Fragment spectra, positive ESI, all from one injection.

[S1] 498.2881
ions = [(126.022, 17, "C2H8NO3S+"), (159.119, 19, "C9H19S+"), (208.067, 19), (227.144, 19), (337.128, 14), (337.256, 39), (338.261, 16), (462.268, 100, "C26H40NO4S+"), (463.271, 33), (480.278, 53, "C26H42NO5S+")]
What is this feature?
Likely Taurocholic acid, CC(CCC(=O)NCCS(=O)(=O)O)C1CCC2C3C(O)CC4CC(O)CCC4(C)C3CC(O)C12C or a close isomer (C26H45NO7S, [M+H-H2O]+). Confidence 0.80. Eluted at 3.6 min.
Possible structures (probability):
  Taurocholic acid, CC(CCC(=O)NCCS(=O)(=O)O)C1CCC2C3C(O)CC4CC(O)CCC4(C)C3CC(O)C12C as [M+H-H2O]+: 44%
  CC(CCC(=O)NCCS(=O)(=O)O)C1CCC2C3CCC4CC(O)CCC4(C)C3=CC(O)C12C as [M+H]+ (in silico): 3%
  something else: 53%

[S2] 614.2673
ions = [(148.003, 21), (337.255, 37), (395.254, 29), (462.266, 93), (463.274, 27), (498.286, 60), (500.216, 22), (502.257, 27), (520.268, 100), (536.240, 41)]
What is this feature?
Ranked ion formulas (unconfirmed): C29H45NO11P+ (score 0.36, explains 93%); C35H40N3O5S+ (score 0.10, explains 93%). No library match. Eluted at 3.6 min.

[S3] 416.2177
ions = [(116.068, 10), (126.092, 43, "C7H12NO+"), (154.088, 100), (155.076, 10), (273.159, 10, "C16H21N2O2+"), (274.167, 11), (301.121, 11), (301.153, 47, "C17H21N2O3+"), (302.153, 11, "C21H20NO+"), (416.214, 18, "C22H30N3O5+ (precursor)")]
What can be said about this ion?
Likely formula C22H29N3O5 ([M+H]+, ion C22H30N3O5+). This scan alone may not settle the call. Confidence 0.73. Eluted at 3.6 min.

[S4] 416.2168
ions = [(116.069, 37, "C5H10NO2+"), (126.090, 38, "C7H12NO+"), (154.087, 100, "C8H12NO2+"), (155.088, 9), (160.043, 16), (237.150, 8, "C14H21O3+"), (273.156, 17), (301.157, 58), (302.159, 13), (416.216, 10, "C22H30N3O5+ (precursor)")]
Which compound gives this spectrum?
Likely formula C22H29N3O5 ([M+H]+, ion C22H30N3O5+). This scan alone may not settle the call. Confidence 0.72. Eluted at 3.7 min.

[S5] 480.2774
ions = [(126.022, 30, "C2H8NO3S+"), (160.043, 15, "C6H10NO2S+"), (163.109, 17), (305.213, 32), (306.214, 15), (319.240, 16, "C24H31+"), (337.255, 20), (460.257, 14), (462.267, 100, "C26H40NO4S+"), (480.283, 40)]
Annotation?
Likely Taurocholic acid, CC(CCC(=O)NCCS(=O)(=O)O)C1CCC2C3C(O)CC4CC(O)CCC4(C)C3CC(O)C12C or a close isomer (C26H45NO7S, [M+H-2H2O]+). Confidence 0.73. Eluted at 3.7 min.

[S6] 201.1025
ions = [(118.066, 2, "C8H8N+"), (128.951, 1), (139.058, 1), (142.083, 1), (158.964, 1), (173.096, 1), (183.091, 16, "C12H11N2+"), (201.103, 100, "C12H13N2O+ (precursor)")]
Annotation?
Likely formula C12H12N2O ([M+H]+, ion C12H13N2O+). Confidence 0.87. Eluted at 3.7 min.

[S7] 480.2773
ions = [(160.042, 30, "C6H10NO2S+"), (161.092, 20), (213.162, 22, "C16H21+"), (303.089, 22), (305.211, 100), (319.242, 20), (337.255, 18), (462.267, 91, "C26H40NO4S+"), (463.270, 15), (480.279, 39, "C26H42NO5S+ (precursor)")]
Identity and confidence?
Ion formula probably C26H42NO5S+. Confidence 0.69. Eluted at 3.7 min.

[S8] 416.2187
ions = [(116.073, 29), (120.078, 17), (126.091, 49, "C7H12NO+"), (131.084, 17, "C10H11+"), (154.087, 100, "C8H12NO2+"), (155.087, 30, "C12H11+"), (183.123, 19), (301.154, 28, "C17H21N2O3+"), (302.159, 39), (414.244, 23)]
What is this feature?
Likely formula C22H29N3O5 ([M+H]+, ion C22H30N3O5+). This scan alone may not settle the call. Confidence 0.74. Eluted at 3.7 min.

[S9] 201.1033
ions = [(117.058, 5), (156.081, 4, "C11H10N+"), (158.963, 6), (173.113, 12), (177.017, 4), (178.110, 7), (182.083, 4), (183.091, 35, "C12H11N2+"), (186.047, 6), (201.103, 100, "C12H13N2O+ (precursor)")]
Identity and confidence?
Ion formula probably C12H13N2O+. Confidence 0.72. Eluted at 3.7 min.
Possible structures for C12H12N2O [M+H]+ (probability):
  O=C1Nc2ccccc2C1=C1CCCN1: 26%
  something else: 74%

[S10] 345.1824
ions = [(119.078, 10), (131.050, 23, "C9H7O+"), (159.117, 9, "C12H15+"), (202.123, 92, "C13H16NO+"), (205.124, 10, "C13H17O2+"), (228.100, 12, "C14H14NO2+"), (230.119, 100, "C14H16NO2+"), (231.124, 27), (301.146, 10, "C18H21O4+"), (320.077, 14)]
What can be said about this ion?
Ion formula probably C19H25N2O4+. Confidence 0.69. Eluted at 3.8 min.

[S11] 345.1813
ions = [(131.053, 5), (153.017, 6, "C7H5O4+"), (202.122, 57, "C13H16NO+"), (203.129, 6), (230.116, 100, "C14H16NO2+"), (231.119, 18), (288.106, 8), (311.082, 6), (320.091, 15), (325.216, 6)]
Annotation?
Likely formula C19H24N2O4 ([M+H]+, ion C19H25N2O4+). This scan alone may not settle the call. Confidence 0.77. Eluted at 3.8 min.

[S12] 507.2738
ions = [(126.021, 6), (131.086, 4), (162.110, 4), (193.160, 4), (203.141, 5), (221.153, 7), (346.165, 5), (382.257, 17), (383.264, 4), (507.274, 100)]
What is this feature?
Fragments with one fitting formula: 131.086 C10H11+. No formula scored well. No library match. Eluted at 3.8 min.

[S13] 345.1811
ions = [(199.179, 4), (202.122, 51, "C13H16NO+"), (203.125, 4), (227.175, 6), (228.100, 4), (230.118, 100, "C14H16NO2+"), (231.122, 20), (301.125, 2), (320.085, 3), (345.182, 8, "C19H25N2O4+ (precursor)")]
What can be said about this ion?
Likely formula C19H24N2O4 ([M+H]+, ion C19H25N2O4+). Confidence 0.74. Eluted at 3.8 min.
Possible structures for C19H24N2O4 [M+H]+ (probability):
  CC(C)C(NC(=O)C=Cc1ccccc1)C(=O)N1CCCC1C(=O)O: 16%
  O=C(O)C1CCCN1C(=O)C1CCCN1C(=O)CCc1ccccc1 (in silico): 7%
  something else: 77%

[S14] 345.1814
ions = [(86.097, 6, "C5H12N+"), (131.050, 11, "C9H7O+"), (199.181, 7), (202.123, 55, "C13H16NO+"), (203.123, 10), (227.175, 23), (228.104, 8, "C14H14NO2+"), (230.119, 100, "C14H16NO2+"), (231.119, 14), (255.112, 6, "C15H15N2O2+")]
Best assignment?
Likely formula C19H24N2O4 ([M+H]+, ion C19H25N2O4+). Confidence 0.71. Eluted at 3.8 min.
Possible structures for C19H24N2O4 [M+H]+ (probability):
  CC(C)C(NC(=O)C=Cc1ccccc1)C(=O)N1CCCC1C(=O)O: 16%
  O=C(O)C1CCCN1C(=O)C1CCCN1C(=O)CCc1ccccc1 (in silico): 7%
  something else: 77%

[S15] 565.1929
ions = [(85.028, 24, "C4H5O2+"), (147.067, 19), (160.041, 13), (257.080, 100, "C15H13O4+"), (258.086, 15), (403.137, 12, "C21H23O8+"), (419.138, 24, "C21H23O9+"), (462.269, 13), (554.885, 15), (555.227, 15)]
Identity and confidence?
Likely formula C27H32O13 ([M+H]+, ion C27H33O13+). Confidence 0.81. Eluted at 3.8 min.
Possible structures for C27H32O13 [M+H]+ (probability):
  CC1OC(OCC2OC(Oc3cc(O)c4c(c3)OC(c3ccccc3)CC4=O)C(O)C(O)C2O)C(O)C(O)C1O: 29%
  Pinocembrin 7-rhamnosylglucoside, CC1OC(OC2C(Oc3cc(O)c4c(c3)OC(c3ccccc3)CC4=O)OC(CO)C(O)C2O)C(O)C(O)C1O: 23%
  CC1OC(OC2C(O)C(CO)OC(Oc3cc(O)c4c(c3)OC(c3ccccc3)CC4=O)C2O)C(O)C(O)C1O: 7%
  something else: 41%

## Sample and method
Organism: Mus musculus
MS platform: maXis
Preparation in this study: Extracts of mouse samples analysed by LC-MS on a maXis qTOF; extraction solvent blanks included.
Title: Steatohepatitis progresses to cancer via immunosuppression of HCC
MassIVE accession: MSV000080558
